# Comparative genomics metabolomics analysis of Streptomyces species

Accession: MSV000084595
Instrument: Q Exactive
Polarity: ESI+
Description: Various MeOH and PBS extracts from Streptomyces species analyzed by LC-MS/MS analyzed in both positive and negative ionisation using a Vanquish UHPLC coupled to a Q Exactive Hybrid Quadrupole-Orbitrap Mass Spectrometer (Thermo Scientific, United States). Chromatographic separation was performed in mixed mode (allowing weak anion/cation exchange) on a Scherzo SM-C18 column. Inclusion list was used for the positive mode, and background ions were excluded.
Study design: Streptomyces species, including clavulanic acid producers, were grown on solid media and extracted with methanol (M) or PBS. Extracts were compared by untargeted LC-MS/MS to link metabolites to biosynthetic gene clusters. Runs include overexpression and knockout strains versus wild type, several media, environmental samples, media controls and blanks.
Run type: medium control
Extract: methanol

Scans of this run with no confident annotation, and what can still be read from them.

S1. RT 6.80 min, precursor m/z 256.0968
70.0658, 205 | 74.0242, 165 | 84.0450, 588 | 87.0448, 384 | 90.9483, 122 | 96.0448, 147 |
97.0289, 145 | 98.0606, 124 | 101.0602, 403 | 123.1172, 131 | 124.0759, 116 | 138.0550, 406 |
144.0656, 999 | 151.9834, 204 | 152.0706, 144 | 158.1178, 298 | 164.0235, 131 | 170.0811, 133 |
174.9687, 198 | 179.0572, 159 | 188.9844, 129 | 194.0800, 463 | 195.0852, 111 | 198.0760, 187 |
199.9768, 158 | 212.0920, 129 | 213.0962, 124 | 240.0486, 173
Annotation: Likely formula C15H13NO3 ([M+H]+, ion C15H14NO3+).

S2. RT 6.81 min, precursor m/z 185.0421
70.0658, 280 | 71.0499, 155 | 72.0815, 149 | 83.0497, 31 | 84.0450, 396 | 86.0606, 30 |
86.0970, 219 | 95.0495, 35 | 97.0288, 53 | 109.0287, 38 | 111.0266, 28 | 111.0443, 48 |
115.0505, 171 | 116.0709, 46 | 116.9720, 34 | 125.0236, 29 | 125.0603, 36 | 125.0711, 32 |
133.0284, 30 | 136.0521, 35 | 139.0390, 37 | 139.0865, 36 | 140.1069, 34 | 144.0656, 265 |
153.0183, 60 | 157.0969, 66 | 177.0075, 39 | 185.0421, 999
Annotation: By mass alone: 115.0505 C4H7N2O2+, 83.0497 C5H7O+.

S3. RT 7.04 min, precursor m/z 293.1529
70.0662, 22 | 84.0450, 65 [C4H6NO+] | 86.0970, 428 [C5H12N+] | 88.0399, 796 [C3H6NO2+] | 91.0549, 25 | 113.9641, 29 |
116.0706, 95 [C5H10NO2+] | 129.0228, 48 | 144.0655, 283 [C6H10NO3+] | 145.0318, 20 | 147.0327, 109 | 163.0423, 121 [C6H11O3S+] |
165.0442, 25 | 180.0689, 999 [C6H14NO3S+] | 180.1025, 46 [C10H14NO2+] | 184.1164, 29 | 193.0384, 59 | 201.0803, 37 |
210.8933, 24 | 211.0501, 37 | 223.9145, 22 | 229.1547, 276 [C11H21N2O3+ (CH4OS lost)] | 247.0847, 88 | 265.0970, 52 |
293.1522, 335 [C12H25N2O4S+ (precursor)]
Annotation: Likely formula C12H24N2O4S ([M+H]+, ion C12H25N2O4S+). Class: Carboxylic acids and derivatives. Confidence 0.89.
